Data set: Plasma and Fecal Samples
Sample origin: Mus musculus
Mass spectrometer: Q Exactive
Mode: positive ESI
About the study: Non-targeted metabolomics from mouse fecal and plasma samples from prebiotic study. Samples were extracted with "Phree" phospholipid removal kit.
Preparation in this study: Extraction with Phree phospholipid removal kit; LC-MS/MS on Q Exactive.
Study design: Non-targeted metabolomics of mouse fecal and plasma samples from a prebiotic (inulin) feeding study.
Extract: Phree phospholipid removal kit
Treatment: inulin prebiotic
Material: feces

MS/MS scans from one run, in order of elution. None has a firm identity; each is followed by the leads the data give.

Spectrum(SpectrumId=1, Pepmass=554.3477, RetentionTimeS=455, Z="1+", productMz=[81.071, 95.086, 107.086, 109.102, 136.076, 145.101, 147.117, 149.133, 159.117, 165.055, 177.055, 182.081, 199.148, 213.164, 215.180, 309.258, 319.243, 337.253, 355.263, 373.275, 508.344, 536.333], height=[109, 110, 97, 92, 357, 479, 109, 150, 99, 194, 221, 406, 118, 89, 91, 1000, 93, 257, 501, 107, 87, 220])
Formula candidates: C33H48NO6+ (95% of fragment height). If C33H48NO6+: fragment formulas: 508.344 C32H46NO4+, 373.275 C24H37O3+, 355.263 C24H35O2+, 337.253 C24H33O+, 319.243 C24H31+, 309.258 C23H33+, 215.180 C16H23+, 213.164 C16H21+, 199.148 C15H19+, 182.081 C9H12NO3+, 177.055 C10H9O3+, 165.055 C9H9O3+, 159.117 C12H15+, 149.133 C11H17+, 147.117 C11H15+, 145.101 C11H13+, 136.076 C8H10NO+, 109.102 C8H13+, 107.086 C8H11+, 95.086 C7H11+, 81.071 C6H9+. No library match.

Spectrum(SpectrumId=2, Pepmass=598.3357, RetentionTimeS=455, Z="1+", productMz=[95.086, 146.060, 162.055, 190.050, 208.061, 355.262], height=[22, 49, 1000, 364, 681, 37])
Formula candidates: C27H53NO11P+ (98% of fragment height); C34H48NO8+ (98% of fragment height). Top candidate: [M+H]+ of C27H52NO11P. If C27H53NO11P+: fragment formulas: 208.061 C10H10NO4+, 190.050 C10H8NO3+, 162.055 C9H8NO2+, 146.060 C9H8NO+. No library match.

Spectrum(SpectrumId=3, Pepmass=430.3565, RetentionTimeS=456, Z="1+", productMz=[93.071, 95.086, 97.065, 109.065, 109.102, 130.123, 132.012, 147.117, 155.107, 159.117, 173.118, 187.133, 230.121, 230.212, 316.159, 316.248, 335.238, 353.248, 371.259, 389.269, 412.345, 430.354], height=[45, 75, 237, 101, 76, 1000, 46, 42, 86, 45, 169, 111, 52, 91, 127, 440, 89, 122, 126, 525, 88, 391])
By mass alone: 173.118 C9H17O3+, 155.107 C9H15O2+, 130.123 C7H16NO+, 109.102 C8H13+, 109.065 C7H9O+, 97.065 C6H9O+, 95.086 C7H11+. No confident formula. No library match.

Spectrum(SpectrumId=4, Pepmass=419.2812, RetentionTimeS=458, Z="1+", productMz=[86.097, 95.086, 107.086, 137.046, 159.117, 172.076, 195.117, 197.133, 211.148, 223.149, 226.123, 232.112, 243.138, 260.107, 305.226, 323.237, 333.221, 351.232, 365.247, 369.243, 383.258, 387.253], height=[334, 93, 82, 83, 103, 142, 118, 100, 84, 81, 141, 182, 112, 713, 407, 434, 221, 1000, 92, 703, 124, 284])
By mass alone: 159.117 C12H15+, 107.086 C8H11+, 95.086 C7H11+, 86.097 C5H12N+. No confident formula. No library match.

Spectrum(SpectrumId=5, Pepmass=530.3292, RetentionTimeS=466, Z="1+", productMz=[81.071, 93.070, 95.086, 97.102, 107.086, 109.102, 112.113, 121.101, 125.096, 137.096, 154.123, 155.107, 170.118, 172.134, 184.134, 221.154, 264.196, 282.207, 324.217, 342.228, 396.238, 414.247], height=[120, 126, 233, 124, 118, 162, 194, 103, 160, 107, 208, 127, 383, 301, 100, 152, 173, 313, 1000, 938, 295, 116], ann=["C6H9+", "C7H9+", "C7H11+", "C7H13+", "C8H11+", "C8H13+", "C7H14N+", "C9H13+", "C8H13O+", "C9H13O+", "C9H16NO+", "C9H15O2+", "C9H16NO2+", "C9H18NO2+", "C10H18NO2+", "C14H21O2+", "C16H26NO2+", "C16H28NO3+", "C18H30NO4+", "C18H32NO5+", "C21H34NO6+", "C21H36NO7+"])
Tentative composition C27H48NO9+.

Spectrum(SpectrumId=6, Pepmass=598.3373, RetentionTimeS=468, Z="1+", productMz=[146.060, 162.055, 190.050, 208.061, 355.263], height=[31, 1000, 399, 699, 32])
Formula candidates: C34H48NO8+ (100% of fragment height); C27H53NO11P+ (100% of fragment height). If C34H48NO8+: assigned ions: 208.061 C10H10NO4+, 190.050 C10H8NO3+, 162.055 C9H8NO2+. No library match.

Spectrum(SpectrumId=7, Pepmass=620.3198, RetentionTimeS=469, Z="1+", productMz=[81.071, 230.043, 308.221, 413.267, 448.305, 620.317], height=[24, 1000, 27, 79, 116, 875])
Formula candidates: C29H51NO11P+ (100% of fragment height). Top candidate: [M+H]+ of C29H50NO11P. If C29H51NO11P+: fragment formulas: 448.305 C26H42NO5+, 413.267 C19H42O7P+, 230.043 C5H13NO7P+. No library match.

Spectrum(SpectrumId=8, Pepmass=433.2812, RetentionTimeS=470, Z="1+", productMz=[81.071, 93.070, 95.086, 121.101, 137.046, 139.112, 279.232, 356.267, 415.271, 433.282], height=[37, 21, 28, 41, 1000, 29, 22, 21, 572, 110], ann=["", "", "", "C9H13+", "C5H5N4O+", "", "", "", "C23H35N4O3+", "C23H37N4O4+ (precursor)"])
Tentative composition C23H37N4O4+.

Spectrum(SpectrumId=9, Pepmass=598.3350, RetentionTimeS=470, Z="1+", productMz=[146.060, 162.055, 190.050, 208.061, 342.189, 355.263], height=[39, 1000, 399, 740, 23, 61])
Formula candidates: C27H53NO11P+ (94% of fragment height); C32H49NNaO8+ (94% of fragment height). Top candidate: [M+H]+ of C27H52NO11P. If C27H53NO11P+: fragment formulas: 208.061 C10H10NO4+, 190.050 C10H8NO3+, 162.055 C9H8NO2+. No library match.

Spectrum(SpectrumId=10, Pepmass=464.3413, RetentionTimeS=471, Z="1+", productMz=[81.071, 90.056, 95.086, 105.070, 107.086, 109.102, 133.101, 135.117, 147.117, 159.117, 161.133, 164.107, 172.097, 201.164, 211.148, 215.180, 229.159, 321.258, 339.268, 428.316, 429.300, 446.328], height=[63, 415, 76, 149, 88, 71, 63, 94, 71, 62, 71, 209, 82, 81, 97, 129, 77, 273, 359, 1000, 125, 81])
By mass alone: 161.133 C12H17+, 159.117 C12H15+, 147.117 C11H15+, 135.117 C10H15+, 133.101 C10H13+, 109.102 C8H13+, 107.086 C8H11+, 105.070 C8H9+, 95.086 C7H11+, 90.056 C3H8NO2+, 81.071 C6H9+. No confident formula. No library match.

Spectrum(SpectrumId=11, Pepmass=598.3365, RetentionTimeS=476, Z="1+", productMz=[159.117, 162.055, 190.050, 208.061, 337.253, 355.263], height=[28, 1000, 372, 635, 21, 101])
Formula candidates: C34H48NO8+ (100% of fragment height); C27H53NO11P+ (100% of fragment height). If C34H48NO8+: fragment formulas: 355.263 C24H35O2+, 208.061 C10H10NO4+, 190.050 C10H8NO3+, 162.055 C9H8NO2+. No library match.

Spectrum(SpectrumId=12, Pepmass=403.2942, RetentionTimeS=477, Z="1+", productMz=[81.071, 88.113, 89.116, 95.086, 97.102, 107.086, 109.101, 114.092, 125.097, 131.118, 147.081, 149.096, 157.101, 163.076, 175.076, 203.128, 245.190, 255.175, 273.185, 335.237, 344.258, 403.294], height=[237, 604, 160, 184, 125, 131, 168, 386, 223, 254, 194, 133, 127, 136, 233, 343, 194, 140, 242, 186, 209, 1000], ann=["C6H9+", "C5H14N+", "", "C7H11+", "C7H13+", "C8H11+", "C8H13+", "C6H12NO+", "C8H13O+", "C6H15N2O+", "C10H11O+", "C10H13O+", "C12H13+", "C10H11O2+", "C11H11O2+", "", "C17H25O+", "C18H23O+", "C18H25O2+", "", "C22H34NO2+", "C24H39N2O3+ (precursor)"])
Tentative composition C24H39N2O3+. Another ion of the same compound would help confirm this.

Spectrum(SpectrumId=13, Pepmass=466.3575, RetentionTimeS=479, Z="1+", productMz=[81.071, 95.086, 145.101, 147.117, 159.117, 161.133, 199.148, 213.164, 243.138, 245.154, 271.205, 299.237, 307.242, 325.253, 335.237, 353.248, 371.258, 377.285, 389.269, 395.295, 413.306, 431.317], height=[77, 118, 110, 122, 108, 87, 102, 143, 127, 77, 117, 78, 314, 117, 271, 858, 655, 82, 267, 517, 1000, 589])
By mass alone: 161.133 C12H17+, 159.117 C12H15+, 147.117 C11H15+, 145.101 C11H13+, 95.086 C7H11+, 81.071 C6H9+. No confident formula. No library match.

Spectrum(SpectrumId=14, Pepmass=316.2858, RetentionTimeS=480, Z="1+", productMz=[79.055, 81.071, 82.074, 83.086, 93.070, 95.086, 96.089, 105.070, 107.086, 109.102, 110.105, 121.101, 122.105, 123.117, 202.167, 220.178, 252.204, 262.225, 280.235, 280.264, 298.274, 316.285], height=[71, 262, 71, 96, 102, 301, 103, 81, 69, 148, 70, 123, 72, 86, 111, 67, 84, 188, 512, 296, 266, 1000], ann=["C6H7+", "C6H9+", "", "C6H11+", "C7H9+", "C7H11+", "", "C8H9+", "C8H11+", "C8H13+", "", "C9H13+", "", "C9H15+", "", "", "", "", "", "C18H34NO+", "C18H36NO2+", "C18H38NO3+ (precursor)"])
Tentative composition C18H38NO3+.

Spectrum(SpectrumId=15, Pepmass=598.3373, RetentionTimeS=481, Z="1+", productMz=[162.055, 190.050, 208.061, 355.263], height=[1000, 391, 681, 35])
Formula candidates: C34H48NO8+ (100% of fragment height); C27H53NO11P+ (100% of fragment height). If C34H48NO8+: main product ions: 208.061 C10H10NO4+, 190.050 C10H8NO3+, 162.055 C9H8NO2+. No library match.

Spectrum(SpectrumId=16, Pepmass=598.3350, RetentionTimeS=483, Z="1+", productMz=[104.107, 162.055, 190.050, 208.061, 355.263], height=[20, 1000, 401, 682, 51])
Formula candidates: C27H53NO11P+ (100% of fragment height). Top candidate: [M+H]+ of C27H52NO11P. If C27H53NO11P+: main product ions: 355.263 C24H35O2+, 208.061 C10H10NO4+, 190.050 C10H8NO3+, 162.055 C9H8NO2+. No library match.

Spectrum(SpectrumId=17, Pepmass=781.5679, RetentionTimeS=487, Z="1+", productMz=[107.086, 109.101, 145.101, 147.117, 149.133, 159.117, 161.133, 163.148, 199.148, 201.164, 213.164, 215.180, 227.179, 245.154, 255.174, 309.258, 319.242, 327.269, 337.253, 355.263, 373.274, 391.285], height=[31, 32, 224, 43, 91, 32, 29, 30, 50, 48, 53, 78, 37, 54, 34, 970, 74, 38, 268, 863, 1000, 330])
By mass alone: 149.133 C11H17+, 145.101 C11H13+. No confident formula. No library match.

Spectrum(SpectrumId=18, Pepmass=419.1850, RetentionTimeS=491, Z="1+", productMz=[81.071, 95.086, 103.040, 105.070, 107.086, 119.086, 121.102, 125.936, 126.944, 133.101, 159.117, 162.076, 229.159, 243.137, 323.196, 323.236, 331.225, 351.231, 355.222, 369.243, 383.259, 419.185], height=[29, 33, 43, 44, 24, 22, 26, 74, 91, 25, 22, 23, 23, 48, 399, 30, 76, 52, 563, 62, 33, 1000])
By mass alone: 105.070 C8H9+, 103.040 C4H7O3+, 95.086 C7H11+, 81.071 C6H9+. Formula candidates: C18H31N2O7S+ (72% of fragment height). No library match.

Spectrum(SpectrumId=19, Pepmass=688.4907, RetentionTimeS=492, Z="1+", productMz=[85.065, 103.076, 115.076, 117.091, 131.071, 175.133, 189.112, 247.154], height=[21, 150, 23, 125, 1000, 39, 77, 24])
Formula candidates: C37H71NO8P+ (97% of fragment height); C39H66N3O7+ (100% of fragment height). Top candidate: [M+H]+ of C37H70NO8P. If C37H71NO8P+: peaks explained: 189.112 C9H17O4+, 131.071 C6H11O3+, 117.091 C6H13O2+, 103.076 C5H11O2+. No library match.

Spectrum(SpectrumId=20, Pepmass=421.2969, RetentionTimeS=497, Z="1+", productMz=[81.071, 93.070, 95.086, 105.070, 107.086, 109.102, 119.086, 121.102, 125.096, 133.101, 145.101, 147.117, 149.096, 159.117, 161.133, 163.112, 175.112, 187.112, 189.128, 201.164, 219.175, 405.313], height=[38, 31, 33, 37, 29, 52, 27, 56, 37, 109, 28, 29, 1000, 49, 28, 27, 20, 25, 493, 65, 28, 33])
By mass alone: 149.096 C10H13O+, 133.101 C10H13+, 121.102 C9H13+, 109.102 C8H13+. Formula candidates: C25H41O5+ (97% of fragment height). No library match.

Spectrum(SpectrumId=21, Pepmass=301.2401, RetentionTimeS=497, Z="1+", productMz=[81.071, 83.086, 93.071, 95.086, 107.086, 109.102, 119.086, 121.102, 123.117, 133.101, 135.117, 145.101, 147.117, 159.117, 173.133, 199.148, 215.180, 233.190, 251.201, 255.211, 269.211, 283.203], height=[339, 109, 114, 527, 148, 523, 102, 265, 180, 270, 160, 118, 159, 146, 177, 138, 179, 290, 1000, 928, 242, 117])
By mass alone: 123.117 C9H15+, 109.102 C8H13+, 95.086 C7H11+, 93.071 C7H9+, 83.086 C6H11+, 81.071 C6H9+. No confident formula. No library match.

Spectrum(SpectrumId=22, Pepmass=397.2025, RetentionTimeS=500, Z="1+", productMz=[81.071, 93.070, 95.086, 105.070, 107.086, 109.102, 119.086, 121.102, 131.086, 133.102, 135.117, 145.101, 147.117, 149.096, 159.117, 161.133, 173.133, 219.137, 283.154, 315.230, 333.240, 397.205], height=[158, 43, 126, 75, 67, 84, 136, 48, 45, 79, 47, 98, 72, 44, 127, 61, 67, 49, 45, 1000, 497, 71], ann=["C6H9+", "C7H9+", "C7H11+", "C8H9+", "C8H11+", "C8H13+", "C9H11+", "C9H13+", "C10H11+", "C10H13+", "C10H15+", "C11H13+", "C11H15+", "C10H13O+", "C12H15+", "C12H17+", "C13H17+", "", "", "C19H32NaO2+", "C19H34NaO3+", "C19H34NaO5S+ (precursor)"])
Tentative composition C19H34NaO5S+. Another ion of the same compound would help confirm this.
